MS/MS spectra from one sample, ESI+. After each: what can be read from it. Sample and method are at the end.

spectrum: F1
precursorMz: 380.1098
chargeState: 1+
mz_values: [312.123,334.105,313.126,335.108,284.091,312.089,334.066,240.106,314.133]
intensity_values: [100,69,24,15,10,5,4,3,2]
assignment: [null,"C18H17NNaO4+ (loss of CH2O2)",null,null,null,null,null,null,null]
ID: Best ion formula, uncertain: C19H19NNaO6+. This ion alone may not settle the call. (p = 0.83). It comes off at 239 s.

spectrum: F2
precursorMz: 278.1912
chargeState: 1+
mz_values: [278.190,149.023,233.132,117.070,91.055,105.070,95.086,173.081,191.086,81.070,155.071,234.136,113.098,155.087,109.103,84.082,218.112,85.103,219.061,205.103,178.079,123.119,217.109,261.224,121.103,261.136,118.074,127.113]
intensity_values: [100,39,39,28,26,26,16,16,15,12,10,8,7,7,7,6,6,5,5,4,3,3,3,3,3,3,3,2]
assignment: ["precursor",null,"C18H17+ (loss of C2H7N)","C9H9+ (loss of C11H15N)","C7H7+ (loss of C13H17N)","C8H9+ (loss of C12H15N)","C7H11+ (loss of C13H13N)",null,"C15H11+ (loss of C5H13N)","C6H9+ (loss of C14H15N)",null,null,null,"C12H11+ (loss of C8H13N)","C8H13+ (loss of C12H11N)","C5H10N+ (loss of C15H14)",null,"C6H13+ (loss of C14H11N)",null,"C16H13+ (loss of C4H11N)",null,"C9H15+ (loss of C11H9N)",null,null,"C9H13+ (loss of C11H11N)",null,null,null]
ID: Composition C20H24N+; not identified further. (p = 1.00). It comes off at 294 s.

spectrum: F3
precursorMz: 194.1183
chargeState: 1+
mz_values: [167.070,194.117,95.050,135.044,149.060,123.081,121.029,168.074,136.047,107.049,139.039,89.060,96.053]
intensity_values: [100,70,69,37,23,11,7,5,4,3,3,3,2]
assignment: [null,"precursor","C6H7O+ (loss of C5H9NO)","C8H7O2+ (loss of C3H9N)","C9H9O2+ (loss of C2H7N)","C8H11O+ (loss of C3H5NO)","C7H5O2+ (loss of C4H11N)",null,null,null,null,null,null]
ID: Composition C11H16NO2+; not identified further. (p = 0.92). It comes off at 325 s.

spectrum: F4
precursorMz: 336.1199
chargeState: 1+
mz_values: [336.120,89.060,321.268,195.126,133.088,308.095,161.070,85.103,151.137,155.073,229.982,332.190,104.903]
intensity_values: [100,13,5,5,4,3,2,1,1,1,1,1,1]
assignment: ["precursor",null,null,null,null,null,null,"C6H13+",null,null,null,null,null]
ID: Tentatively Coumarin 314, CCOC(=O)c1cc2cc3c4c(c2oc1=O)CCCN4CCC3 (C18H19NO4, [M+Na]+). (p = 0.68). It comes off at 339 s.
Structure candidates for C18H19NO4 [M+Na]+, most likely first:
  0.68 Coumarin 314, CCOC(=O)c1cc2cc3c4c(c2oc1=O)CCCN4CCC3
  0.32 other

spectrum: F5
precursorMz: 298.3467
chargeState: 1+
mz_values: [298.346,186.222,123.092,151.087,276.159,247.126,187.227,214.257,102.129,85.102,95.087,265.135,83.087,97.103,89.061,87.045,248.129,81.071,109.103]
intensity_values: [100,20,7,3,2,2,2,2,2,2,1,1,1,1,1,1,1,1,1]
assignment: ["precursor","C12H28N+ (loss of C8H16)",null,null,null,null,null,null,"C6H16N+ (loss of C14H28)","C6H13+",null,null,"C6H11+","C7H13+",null,null,null,null,null]
ID: Composition C20H44N+; not identified further. This scan alone may not settle the call. (p = 0.93). It comes off at 343 s.

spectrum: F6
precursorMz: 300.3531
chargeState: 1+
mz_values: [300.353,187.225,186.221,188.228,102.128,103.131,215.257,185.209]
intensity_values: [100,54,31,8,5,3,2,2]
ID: Best ion formula, uncertain: C20H44N+. The selected precursor is its M+2 isotope peak. It comes off at 361 s.

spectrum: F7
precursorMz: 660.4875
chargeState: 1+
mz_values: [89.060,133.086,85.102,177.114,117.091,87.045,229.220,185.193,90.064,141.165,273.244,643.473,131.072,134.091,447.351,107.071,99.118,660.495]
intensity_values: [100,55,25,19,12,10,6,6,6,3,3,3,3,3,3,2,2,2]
assignment: ["C4H9O2+","C6H13O3+","C6H13+","C8H17O4+","C6H13O2+","C4H7O2+",null,"C12H25O+",null,null,null,null,null,null,null,null,null,"precursor"]
ID: [M+NH4]+ of C32H66O12; a weak lead is CCCCCCCCCCOCCOCCOCCOCCOCCOCCOCCOCCOCCOCCOCCO or something close to it. Likely class: Organooxygen compounds. (p = 0.59). It comes off at 362 s.
Structure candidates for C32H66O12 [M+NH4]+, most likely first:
  0.59 CCCCCCCCCCOCCOCCOCCOCCOCCOCCOCCOCCOCCOCCOCCO
  0.41 other

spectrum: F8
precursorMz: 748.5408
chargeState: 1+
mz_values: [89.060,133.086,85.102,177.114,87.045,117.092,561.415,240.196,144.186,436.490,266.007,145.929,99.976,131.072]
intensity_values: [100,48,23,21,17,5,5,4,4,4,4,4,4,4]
assignment: ["C4H9O2+","C6H13O3+","C6H13+","C8H17O4+","C4H7O2+","C6H13O2+",null,"C14H26NO2+",null,null,null,null,null,null]
ID: [M+NH4]+ of C36H74O14; a weak lead is CCCCCCCCCCOCCOCCOCCOCCOCCOCCOCCOCCOCCOCCOCCOCCOCCO or something close to it. Likely class: Organooxygen compounds. (p = 0.58). It comes off at 362 s.
Structure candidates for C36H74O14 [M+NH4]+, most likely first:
  0.58 CCCCCCCCCCOCCOCCOCCOCCOCCOCCOCCOCCOCCOCCOCCOCCOCCO
  0.42 other

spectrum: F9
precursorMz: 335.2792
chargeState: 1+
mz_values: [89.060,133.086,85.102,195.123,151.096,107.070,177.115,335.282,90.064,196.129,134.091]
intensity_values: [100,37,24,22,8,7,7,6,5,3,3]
assignment: [null,null,"C6H13+","C8H19O5+ (loss of C10H20)","C6H15O4+ (loss of C12H24O)","C4H11O3+",null,"precursor",null,null,null]
ID: [M+H]+ of C18H38O5; a weak lead is 2-[2-[2-(2-decoxyethoxy)ethoxy]ethoxy]ethanol, CCCCCCCCCCOCCOCCOCCOCCO or something close to it. (p = 0.56). It comes off at 367 s.
Structure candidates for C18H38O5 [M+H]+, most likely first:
  0.56 2-[2-[2-(2-decoxyethoxy)ethoxy]ethoxy]ethanol, CCCCCCCCCCOCCOCCOCCOCCO
  0.06 2-[2-[2-[2-(3-methylnonoxy)ethoxy]ethoxy]ethoxy]ethanol, CCCCCCC(C)CCOCCOCCOCCOCCO
  0.03 2-[2-[2-[2-(2-methylnonoxy)ethoxy]ethoxy]ethoxy]ethanol, CCCCCCCC(C)COCCOCCOCCOCCO
  0.35 other

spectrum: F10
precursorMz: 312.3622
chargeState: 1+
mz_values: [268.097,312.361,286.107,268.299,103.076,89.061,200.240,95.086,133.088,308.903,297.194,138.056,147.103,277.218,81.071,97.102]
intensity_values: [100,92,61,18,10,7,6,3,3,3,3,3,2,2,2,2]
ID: Best ion formula, uncertain: C21H46N+. This scan alone may not settle the call. Much of the strong signal is not assigned to this ion. It comes off at 375 s.

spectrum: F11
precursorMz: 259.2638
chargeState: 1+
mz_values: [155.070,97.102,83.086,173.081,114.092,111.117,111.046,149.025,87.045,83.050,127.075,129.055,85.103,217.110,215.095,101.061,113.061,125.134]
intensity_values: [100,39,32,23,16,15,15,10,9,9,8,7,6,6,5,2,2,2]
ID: Likely formula C16H34O2 ([M+H]+, ion C16H35O2+). Much of the strong signal is not assigned to this ion. It comes off at 377 s.

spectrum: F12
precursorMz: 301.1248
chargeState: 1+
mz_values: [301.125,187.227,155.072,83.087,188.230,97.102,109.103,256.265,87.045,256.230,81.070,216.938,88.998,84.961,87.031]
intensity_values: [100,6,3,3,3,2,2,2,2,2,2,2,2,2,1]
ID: Fragments with one fitting formula: 109.103 C8H13+, 97.102 C7H13+, 87.045 C4H7O2+, 83.087 C6H11+. It comes off at 379 s.

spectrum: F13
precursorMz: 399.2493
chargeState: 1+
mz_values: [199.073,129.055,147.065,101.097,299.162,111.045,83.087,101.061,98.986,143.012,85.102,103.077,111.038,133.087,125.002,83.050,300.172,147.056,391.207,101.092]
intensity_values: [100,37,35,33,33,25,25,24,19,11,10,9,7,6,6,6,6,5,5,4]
assignment: ["C6H16O5P+","C6H9O3+","C6H11O4+","C6H13O+","C12H28O6P+ (loss of C6H12O)","C6H7O2+","C6H11+","C5H9O2+","H4O4P+",null,"C6H13+","C5H11O2+",null,"C6H13O3+","C2H6O4P+","C5H7O+",null,null,null,null]
ID: Tentatively Tri(butoxyethyl)phosphate, CCCCOCCOP(=O)(OCCOCCCC)OCCOCCCC (C18H39O7P, [M+H]+). This scan alone may not settle the call. (p = 0.67). It comes off at 382 s.
Structure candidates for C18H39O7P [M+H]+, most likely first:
  0.67 Tri(butoxyethyl)phosphate, CCCCOCCOP(=O)(OCCOCCCC)OCCOCCCC
  0.11 tris(6-hydroxyhexyl) phosphate, O=P(OCCCCCCO)(OCCCCCCO)OCCCCCCO
  0.03 tris[2-(2-methylpropoxy)ethyl] phosphate, CC(C)COCCOP(=O)(OCCOCC(C)C)OCCOCC(C)C
  0.19 other

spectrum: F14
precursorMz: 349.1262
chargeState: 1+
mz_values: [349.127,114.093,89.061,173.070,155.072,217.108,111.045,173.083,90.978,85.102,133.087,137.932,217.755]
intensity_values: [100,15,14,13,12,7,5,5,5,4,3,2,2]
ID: Formula candidates: C14H25N2O4S2+, score 0.20; C13H21N2O9+, score 0.18. Fragments with one fitting formula: 89.061 C4H9O2+, 85.102 C6H13+. Often a marker: 89.061 (polyethylene glycol unit); isomers are possible. It comes off at 415 s.

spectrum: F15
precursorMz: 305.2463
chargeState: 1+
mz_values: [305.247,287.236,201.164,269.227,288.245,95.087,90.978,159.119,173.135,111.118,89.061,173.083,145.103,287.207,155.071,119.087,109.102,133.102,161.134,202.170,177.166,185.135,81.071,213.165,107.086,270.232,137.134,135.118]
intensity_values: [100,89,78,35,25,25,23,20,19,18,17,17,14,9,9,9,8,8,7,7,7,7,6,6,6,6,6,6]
assignment: ["precursor","C20H31O+ (loss of H2O)","C15H21+ (loss of C5H12O2)","C20H29+ (loss of 2 H2O)",null,"C7H11+",null,"C12H15+ (loss of C8H18O2)","C13H17+ (loss of C7H16O2)","C8H15+ (loss of C12H18O2)",null,null,"C11H13+ (loss of C9H20O2)",null,null,"C9H11+ (loss of C11H22O2)","C8H13+ (loss of C12H20O2)","C10H13+ (loss of C10H20O2)","C12H17+ (loss of C8H16O2)",null,"C13H21+ (loss of C7H12O2)",null,"C6H9+",null,"C8H11+ (loss of C12H22O2)",null,"C10H17+ (loss of C10H16O2)","C10H15+ (loss of C10H18O2)"]
ID: Best ion formula, uncertain: C20H33O2+. This scan alone may not settle the call. (p = 0.54). It comes off at 424 s.

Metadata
Mass spectrometer: Q Exactive
Preparation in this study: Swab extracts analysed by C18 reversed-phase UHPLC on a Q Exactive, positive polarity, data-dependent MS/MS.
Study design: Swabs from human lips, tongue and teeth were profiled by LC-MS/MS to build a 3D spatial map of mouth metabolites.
Run type: standard
Method: C18 RP-UHPLC, Q Exactive, positive mode
Study: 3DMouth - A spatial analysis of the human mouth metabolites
